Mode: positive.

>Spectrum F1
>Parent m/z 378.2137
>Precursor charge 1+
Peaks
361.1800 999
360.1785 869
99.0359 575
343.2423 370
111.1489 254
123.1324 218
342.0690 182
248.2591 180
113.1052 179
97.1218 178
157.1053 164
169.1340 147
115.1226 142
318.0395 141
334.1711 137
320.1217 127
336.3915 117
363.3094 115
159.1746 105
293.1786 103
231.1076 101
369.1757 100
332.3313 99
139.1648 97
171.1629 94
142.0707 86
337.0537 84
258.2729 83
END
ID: Best ion formula, uncertain: C17H32NO8+. A better scan would help confirm this. Elutes at 121 s.

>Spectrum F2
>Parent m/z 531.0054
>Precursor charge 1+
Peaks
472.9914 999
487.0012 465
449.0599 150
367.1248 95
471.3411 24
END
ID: Likely inorganic or metal-containing ion. A better scan would help confirm this. Elutes at 167 s.

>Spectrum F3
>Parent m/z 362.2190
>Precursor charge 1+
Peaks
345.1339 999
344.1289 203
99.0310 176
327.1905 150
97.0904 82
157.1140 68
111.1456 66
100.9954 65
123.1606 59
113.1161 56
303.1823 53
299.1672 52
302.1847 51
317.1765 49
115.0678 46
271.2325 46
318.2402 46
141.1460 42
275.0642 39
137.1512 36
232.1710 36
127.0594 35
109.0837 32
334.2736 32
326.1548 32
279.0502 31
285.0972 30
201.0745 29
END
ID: Best ion formula, uncertain: C17H32NO7+. A better scan would help confirm this. Much of the strong signal is not assigned to this ion. Elutes at 86 s.

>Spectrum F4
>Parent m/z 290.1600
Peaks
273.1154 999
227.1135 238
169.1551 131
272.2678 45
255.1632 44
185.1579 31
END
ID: The ion is C13H24NO6+. A better scan would help confirm this. Much of the strong signal is not assigned to this ion. Elutes at 100 s.

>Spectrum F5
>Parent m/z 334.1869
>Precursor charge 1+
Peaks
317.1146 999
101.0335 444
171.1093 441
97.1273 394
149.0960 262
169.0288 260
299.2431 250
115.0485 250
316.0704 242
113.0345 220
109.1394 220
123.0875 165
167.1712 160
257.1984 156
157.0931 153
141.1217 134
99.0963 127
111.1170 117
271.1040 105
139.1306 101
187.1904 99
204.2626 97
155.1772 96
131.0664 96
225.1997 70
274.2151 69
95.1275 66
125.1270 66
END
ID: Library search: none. No formula scored well. Low-mass fragments fit 113.0345 C4H5N2O2+, 111.1170 C8H15+. Elutes at 102 s.

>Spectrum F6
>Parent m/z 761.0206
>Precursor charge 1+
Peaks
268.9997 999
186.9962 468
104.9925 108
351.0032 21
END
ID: Reads as salt cluster ion (C18H27O18Na10+). Elutes at 161 s.

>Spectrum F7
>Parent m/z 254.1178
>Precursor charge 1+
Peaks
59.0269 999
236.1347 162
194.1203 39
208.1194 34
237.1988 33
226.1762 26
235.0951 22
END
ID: Best ion formula, uncertain: C16H16NO2+. A better scan would help confirm this. Much of the strong signal is not assigned to this ion. Elutes at 133 s.

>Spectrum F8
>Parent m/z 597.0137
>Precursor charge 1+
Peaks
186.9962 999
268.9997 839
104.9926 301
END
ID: Reads as salt cluster ion (C14H21O14Na8+). Elutes at 159 s.

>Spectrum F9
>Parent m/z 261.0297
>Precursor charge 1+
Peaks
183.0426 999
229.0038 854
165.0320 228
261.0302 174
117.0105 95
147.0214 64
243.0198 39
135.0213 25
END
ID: Likely metal adduct ion. Elutes at 141 s.

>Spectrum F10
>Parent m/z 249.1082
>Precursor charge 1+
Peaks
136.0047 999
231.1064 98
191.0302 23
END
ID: Best ion formula, uncertain: C8H14N6NaO2+. A better scan would help confirm this. Much of the strong signal is not assigned to this ion. Elutes at 155 s.

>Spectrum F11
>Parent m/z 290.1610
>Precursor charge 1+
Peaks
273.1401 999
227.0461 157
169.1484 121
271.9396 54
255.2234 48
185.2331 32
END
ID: The ion is C13H24NO6+. A better scan would help confirm this. Much of the strong signal is not assigned to this ion. Elutes at 44 s.

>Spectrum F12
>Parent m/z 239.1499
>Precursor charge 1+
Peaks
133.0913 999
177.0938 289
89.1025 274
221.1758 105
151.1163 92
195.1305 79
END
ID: The ion is C10H23O6+. A better scan would help confirm this. Much of the strong signal is not assigned to this ion. Elutes at 144 s.

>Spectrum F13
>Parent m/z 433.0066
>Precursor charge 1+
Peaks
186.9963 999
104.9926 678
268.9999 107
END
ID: Reads as salt cluster ion (C10H15O10Na6+). Elutes at 157 s.

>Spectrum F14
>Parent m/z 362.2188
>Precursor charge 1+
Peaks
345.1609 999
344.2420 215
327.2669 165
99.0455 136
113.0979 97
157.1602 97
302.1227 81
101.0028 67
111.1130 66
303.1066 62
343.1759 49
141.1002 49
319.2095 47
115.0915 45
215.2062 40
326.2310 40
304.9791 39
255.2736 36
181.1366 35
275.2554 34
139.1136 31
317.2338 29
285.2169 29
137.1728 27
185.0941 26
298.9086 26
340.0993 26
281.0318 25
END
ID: The ion is C17H32NO7+. A better scan would help confirm this. Much of the strong signal is not assigned to this ion. Elutes at 124 s.

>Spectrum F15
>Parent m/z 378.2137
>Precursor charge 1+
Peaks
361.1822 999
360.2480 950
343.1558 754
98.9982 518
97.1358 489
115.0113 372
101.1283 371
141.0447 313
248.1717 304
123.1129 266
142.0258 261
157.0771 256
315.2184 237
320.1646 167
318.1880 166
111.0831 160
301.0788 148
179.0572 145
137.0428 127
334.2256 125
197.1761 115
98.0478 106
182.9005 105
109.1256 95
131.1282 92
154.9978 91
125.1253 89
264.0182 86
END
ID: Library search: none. No formula scored well. Low-mass fragments fit 157.0771 C10H9N2+, 141.0447 C9H5N2+. Elutes at 34 s.

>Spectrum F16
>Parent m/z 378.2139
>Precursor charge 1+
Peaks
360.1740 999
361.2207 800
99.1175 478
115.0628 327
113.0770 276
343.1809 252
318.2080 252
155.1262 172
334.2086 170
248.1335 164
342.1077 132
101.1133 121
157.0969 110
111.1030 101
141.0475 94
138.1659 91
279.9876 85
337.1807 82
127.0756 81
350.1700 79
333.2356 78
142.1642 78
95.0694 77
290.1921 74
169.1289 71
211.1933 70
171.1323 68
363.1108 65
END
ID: Best ion formula, uncertain: C17H32NO8+. A better scan would help confirm this. Elutes at 84 s.

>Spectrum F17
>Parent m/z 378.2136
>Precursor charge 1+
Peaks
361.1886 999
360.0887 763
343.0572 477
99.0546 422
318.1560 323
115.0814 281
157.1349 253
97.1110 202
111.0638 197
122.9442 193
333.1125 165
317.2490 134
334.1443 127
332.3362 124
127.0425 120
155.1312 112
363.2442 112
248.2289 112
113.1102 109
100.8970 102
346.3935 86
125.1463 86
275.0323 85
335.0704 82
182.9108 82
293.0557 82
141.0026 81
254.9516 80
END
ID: Best ion formula, uncertain: C17H32NO8+. A better scan would help confirm this. Elutes at 5 s.

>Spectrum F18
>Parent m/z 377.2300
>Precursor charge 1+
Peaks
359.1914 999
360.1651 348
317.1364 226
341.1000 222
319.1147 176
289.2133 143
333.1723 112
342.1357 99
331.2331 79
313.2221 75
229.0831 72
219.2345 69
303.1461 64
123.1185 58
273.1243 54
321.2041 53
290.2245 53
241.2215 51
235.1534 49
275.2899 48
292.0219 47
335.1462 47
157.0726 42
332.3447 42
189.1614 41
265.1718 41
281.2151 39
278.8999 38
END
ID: Best ion formula, uncertain: C20H34NaO5+. A better scan would help confirm this. Elutes at 13 s.

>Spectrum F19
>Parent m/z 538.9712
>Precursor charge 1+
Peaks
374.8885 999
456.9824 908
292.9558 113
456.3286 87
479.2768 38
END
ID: Likely inorganic or metal-containing ion. A better scan would help confirm this. Elutes at 168 s.

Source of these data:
Sample origin: Homo sapiens
MS platform: LTQ Velos ETD
Clinical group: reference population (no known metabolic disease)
Method: lipidomics LC-MS/MS positive mode
Material: cerebrospinal fluid
Project: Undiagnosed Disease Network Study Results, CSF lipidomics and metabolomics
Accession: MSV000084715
